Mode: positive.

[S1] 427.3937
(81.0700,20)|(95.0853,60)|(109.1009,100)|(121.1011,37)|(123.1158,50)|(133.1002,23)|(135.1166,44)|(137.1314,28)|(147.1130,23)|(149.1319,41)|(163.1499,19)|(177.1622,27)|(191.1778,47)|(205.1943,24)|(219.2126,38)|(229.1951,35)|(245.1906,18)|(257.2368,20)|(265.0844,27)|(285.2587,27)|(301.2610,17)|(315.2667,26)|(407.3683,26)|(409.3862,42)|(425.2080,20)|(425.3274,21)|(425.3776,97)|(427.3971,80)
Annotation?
Ranked ion formulas (unconfirmed): C30H51O+ 0.88. Under C30H51O+: fragment formulas: 315.2667 C22H35O+, 285.2587 C21H33+, 245.1906 C17H25O+, 229.1951 C17H25+, 205.1943 C15H25+, 149.1319 C11H17+, 135.1166 C10H15+, 133.1002 C10H13+, 121.1011 C9H13+, 109.1009 C8H13+, 95.0853 C7H11+, 81.0700 C6H9+. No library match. Retention time: 10.3 min.

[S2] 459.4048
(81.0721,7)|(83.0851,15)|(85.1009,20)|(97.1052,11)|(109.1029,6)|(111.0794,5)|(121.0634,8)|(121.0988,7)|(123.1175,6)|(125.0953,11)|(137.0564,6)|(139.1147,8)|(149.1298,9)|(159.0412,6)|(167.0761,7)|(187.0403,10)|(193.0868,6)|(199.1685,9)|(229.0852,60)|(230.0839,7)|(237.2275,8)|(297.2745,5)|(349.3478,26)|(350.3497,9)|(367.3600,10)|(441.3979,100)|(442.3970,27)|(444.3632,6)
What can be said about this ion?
By mass alone: 123.1175 C9H15+, 85.1009 C6H13+, 83.0851 C6H11+. Formula: undetermined. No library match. Retention time: 10.3 min.

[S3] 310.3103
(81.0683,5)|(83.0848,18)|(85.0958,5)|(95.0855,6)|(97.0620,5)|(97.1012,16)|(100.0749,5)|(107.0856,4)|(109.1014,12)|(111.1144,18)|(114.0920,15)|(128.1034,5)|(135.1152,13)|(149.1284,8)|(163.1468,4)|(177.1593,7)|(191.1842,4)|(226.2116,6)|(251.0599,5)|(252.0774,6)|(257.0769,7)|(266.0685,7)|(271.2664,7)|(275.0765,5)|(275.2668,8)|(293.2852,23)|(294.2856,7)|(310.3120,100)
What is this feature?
A weak lead: FA 20:1 amide, C20H39NO, [M+H]+. Retention time: 10.4 min.

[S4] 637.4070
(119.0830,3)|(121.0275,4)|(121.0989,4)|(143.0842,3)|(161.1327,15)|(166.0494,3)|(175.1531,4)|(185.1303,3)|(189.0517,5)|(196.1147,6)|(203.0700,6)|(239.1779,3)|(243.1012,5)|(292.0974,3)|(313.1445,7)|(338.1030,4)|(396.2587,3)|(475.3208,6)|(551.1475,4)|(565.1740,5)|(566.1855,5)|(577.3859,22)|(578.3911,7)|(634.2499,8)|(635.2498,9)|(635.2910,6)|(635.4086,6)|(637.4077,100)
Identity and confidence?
Best ion formula, uncertain: C37H58NaO7+. Retention time: 10.4 min.

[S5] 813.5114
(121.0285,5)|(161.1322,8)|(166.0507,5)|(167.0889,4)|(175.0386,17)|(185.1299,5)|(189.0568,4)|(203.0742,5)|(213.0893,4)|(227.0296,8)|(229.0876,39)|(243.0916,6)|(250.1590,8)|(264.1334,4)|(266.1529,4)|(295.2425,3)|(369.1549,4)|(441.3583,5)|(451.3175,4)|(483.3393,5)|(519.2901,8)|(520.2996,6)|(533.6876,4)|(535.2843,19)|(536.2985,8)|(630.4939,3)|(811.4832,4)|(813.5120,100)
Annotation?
Best ion formula, uncertain: C45H74NaO11+. This scan alone may not settle the call. Retention time: 10.4 min.

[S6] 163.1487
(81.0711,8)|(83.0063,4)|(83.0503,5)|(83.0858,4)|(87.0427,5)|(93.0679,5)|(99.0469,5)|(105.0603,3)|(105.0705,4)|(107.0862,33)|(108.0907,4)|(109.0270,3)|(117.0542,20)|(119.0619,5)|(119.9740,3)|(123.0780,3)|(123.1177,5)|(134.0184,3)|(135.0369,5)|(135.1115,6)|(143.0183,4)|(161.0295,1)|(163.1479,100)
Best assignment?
Best ion formula, uncertain: C12H19+. Retention time: 10.4 min.

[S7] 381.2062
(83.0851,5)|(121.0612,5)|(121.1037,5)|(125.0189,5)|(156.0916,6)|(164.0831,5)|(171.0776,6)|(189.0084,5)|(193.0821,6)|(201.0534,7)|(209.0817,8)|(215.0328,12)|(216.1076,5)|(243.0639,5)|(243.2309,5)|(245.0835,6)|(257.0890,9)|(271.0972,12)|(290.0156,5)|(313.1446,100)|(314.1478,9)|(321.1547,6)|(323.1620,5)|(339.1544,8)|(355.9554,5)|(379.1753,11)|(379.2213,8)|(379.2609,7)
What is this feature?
Best ion formula, uncertain: C24H29O4+. Confidence 0.62. Retention time: 10.4 min.
Candidates for C24H28O4 [M+H]+, with the chance of each: Ponfolin, C=CC(C)(C)Oc1c2c(c(C(C)(C)C=C)c3oc(=O)ccc13)OC(C)(C)C=C2 (0.20) | Kinocoumarin, C=CC(C)(C)C1=Cc2c(c(C(C)(C)C=C)c3oc(=O)ccc3c2O)OC1(C)C (0.08) | CCC(=O)Oc1ccc(C2(C)CC(C)(C)c3ccc(OC(=O)CC)cc32)cc1 (0.04) | something else (0.68)
Peak assignments: m/z 83.0851 C6H11+ | m/z 209.0817 C11H13O4+ | m/z 215.0328 C12H7O4+ | m/z 271.0972 C16H15O4+ | m/z 313.1446 C19H21O4+ loss of C5H8

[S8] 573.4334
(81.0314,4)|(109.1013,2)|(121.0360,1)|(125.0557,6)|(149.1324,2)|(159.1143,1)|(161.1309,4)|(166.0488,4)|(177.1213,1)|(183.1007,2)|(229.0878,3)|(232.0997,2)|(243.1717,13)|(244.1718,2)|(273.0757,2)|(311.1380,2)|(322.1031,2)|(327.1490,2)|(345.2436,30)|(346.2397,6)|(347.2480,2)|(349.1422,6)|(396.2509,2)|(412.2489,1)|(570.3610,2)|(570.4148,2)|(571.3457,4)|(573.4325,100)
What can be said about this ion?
Best ion formula, uncertain: C30H62NaO8+. Another ion of the same compound would help confirm this. Retention time: 10.5 min.

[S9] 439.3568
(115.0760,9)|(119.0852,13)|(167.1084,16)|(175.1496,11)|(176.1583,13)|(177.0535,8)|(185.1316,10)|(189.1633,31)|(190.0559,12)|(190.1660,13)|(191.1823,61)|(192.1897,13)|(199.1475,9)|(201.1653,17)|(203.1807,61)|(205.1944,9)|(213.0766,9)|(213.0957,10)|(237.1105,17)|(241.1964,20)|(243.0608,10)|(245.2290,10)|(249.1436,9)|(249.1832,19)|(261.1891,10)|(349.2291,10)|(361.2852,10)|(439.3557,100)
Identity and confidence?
The ion is C30H47O2+. Retention time: 10.5 min.

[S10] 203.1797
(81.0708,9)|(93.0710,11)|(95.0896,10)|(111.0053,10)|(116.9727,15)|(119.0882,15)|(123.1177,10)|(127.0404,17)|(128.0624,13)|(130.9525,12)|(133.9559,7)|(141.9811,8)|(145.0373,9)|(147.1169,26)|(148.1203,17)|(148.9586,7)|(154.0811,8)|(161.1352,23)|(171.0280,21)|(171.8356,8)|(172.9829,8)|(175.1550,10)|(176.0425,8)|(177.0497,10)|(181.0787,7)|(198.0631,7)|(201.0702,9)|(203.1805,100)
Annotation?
Best ion formula, uncertain: C15H23+. Retention time: 10.5 min.

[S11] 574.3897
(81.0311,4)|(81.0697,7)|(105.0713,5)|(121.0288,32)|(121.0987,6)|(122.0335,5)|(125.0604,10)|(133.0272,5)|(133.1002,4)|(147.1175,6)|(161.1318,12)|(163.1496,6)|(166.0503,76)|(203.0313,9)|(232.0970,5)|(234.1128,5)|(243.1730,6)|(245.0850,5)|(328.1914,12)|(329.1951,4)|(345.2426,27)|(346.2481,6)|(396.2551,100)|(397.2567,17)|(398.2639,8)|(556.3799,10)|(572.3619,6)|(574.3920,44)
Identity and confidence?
By mass alone: 161.1318 C12H17+, 147.1175 C11H15+, 125.0604 C7H9O2+, 81.0697 C6H9+. Formula: undetermined. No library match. Retention time: 10.5 min.

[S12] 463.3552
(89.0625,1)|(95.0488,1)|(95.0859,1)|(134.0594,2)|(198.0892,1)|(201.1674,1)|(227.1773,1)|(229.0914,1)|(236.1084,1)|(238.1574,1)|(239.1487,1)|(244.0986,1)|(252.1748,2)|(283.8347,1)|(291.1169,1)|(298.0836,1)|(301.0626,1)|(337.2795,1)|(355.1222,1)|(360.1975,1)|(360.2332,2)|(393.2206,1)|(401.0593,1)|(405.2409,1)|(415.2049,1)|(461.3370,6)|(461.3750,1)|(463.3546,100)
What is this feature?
By mass alone: 95.0859 C7H11+. Formula: undetermined. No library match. Retention time: 10.5 min.

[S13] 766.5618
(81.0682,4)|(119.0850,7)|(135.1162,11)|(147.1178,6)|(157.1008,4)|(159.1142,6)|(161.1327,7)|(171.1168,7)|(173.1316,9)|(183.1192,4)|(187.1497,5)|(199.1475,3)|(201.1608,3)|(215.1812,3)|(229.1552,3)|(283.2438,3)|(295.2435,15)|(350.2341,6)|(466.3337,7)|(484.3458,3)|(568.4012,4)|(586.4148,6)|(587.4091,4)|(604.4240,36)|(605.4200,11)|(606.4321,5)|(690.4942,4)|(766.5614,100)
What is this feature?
By mass alone: 173.1316 C13H17+, 171.1168 C13H15+, 161.1327 C12H17+, 157.1008 C12H13+, 135.1162 C10H15+, 119.0850 C9H11+. Formula: undetermined. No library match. Retention time: 10.6 min.

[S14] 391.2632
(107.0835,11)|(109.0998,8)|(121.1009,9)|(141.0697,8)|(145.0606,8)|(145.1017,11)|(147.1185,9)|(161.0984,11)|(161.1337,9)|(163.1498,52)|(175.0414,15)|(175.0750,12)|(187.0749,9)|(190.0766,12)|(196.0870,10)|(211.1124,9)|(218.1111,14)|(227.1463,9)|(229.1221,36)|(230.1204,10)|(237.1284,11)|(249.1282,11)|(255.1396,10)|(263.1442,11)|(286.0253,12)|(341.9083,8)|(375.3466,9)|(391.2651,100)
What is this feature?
By mass alone: 145.1017 C11H13+, 145.0606 C5H9N2O3+, 141.0697 C11H9+, 121.1009 C9H13+. Formula: undetermined. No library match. Retention time: 10.6 min.

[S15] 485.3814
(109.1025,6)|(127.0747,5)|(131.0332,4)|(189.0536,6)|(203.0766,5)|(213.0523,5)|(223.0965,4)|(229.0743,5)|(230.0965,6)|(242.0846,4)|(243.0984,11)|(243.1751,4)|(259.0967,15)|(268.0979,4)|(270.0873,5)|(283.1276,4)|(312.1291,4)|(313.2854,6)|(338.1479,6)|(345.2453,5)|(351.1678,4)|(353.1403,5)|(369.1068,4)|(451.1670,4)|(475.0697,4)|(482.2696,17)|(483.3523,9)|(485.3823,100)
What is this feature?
Best ion formula, uncertain: C26H54NaO6+. Another ion of the same compound would help confirm this. Retention time: 10.6 min.

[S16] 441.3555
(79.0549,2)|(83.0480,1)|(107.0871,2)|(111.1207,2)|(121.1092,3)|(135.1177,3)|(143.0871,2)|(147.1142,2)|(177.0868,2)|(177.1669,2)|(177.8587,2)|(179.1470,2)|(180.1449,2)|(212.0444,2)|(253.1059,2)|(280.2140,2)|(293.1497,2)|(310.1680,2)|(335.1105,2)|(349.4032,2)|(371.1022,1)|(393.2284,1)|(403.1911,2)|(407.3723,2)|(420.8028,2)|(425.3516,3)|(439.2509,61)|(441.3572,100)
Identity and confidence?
Best ion formula, uncertain: C24H50NaO5+. Another ion of the same compound would help confirm this. Retention time: 10.6 min.

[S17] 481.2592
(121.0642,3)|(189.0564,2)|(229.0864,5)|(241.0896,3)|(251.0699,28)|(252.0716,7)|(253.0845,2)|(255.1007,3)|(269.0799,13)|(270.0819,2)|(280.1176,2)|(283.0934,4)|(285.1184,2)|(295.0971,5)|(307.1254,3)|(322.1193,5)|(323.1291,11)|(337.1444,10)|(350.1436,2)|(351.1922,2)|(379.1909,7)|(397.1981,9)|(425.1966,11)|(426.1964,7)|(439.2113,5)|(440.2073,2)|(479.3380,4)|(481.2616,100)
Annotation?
Mass differences fit C3H6 to 439.2113, C4H8 to 425.1966. Formula: undetermined. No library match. Retention time: 10.6 min.

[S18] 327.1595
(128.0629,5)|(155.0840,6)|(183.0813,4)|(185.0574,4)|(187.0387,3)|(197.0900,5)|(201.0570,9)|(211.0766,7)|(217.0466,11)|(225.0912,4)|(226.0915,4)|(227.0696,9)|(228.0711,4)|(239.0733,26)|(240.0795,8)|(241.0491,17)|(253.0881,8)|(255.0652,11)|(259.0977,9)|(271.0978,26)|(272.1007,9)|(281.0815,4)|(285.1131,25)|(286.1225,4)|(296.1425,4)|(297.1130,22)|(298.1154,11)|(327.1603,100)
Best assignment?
The ion is C20H23O4+. This scan alone may not settle the call. Retention time: 10.6 min.

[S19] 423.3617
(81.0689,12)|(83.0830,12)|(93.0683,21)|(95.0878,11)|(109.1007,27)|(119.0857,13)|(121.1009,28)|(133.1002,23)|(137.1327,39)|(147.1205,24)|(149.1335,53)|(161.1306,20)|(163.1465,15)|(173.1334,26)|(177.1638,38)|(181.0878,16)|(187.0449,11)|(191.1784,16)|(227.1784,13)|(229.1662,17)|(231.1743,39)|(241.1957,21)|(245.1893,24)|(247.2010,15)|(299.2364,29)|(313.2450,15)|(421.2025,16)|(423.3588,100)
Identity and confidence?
By mass alone: 173.1334 C13H17+, 137.1327 C10H17+, 121.1009 C9H13+, 119.0857 C9H11+, 109.1007 C8H13+. Formula: undetermined. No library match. Retention time: 10.7 min.

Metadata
Organism: Citrus sinensis
MS platform: maXis 4G
Preparation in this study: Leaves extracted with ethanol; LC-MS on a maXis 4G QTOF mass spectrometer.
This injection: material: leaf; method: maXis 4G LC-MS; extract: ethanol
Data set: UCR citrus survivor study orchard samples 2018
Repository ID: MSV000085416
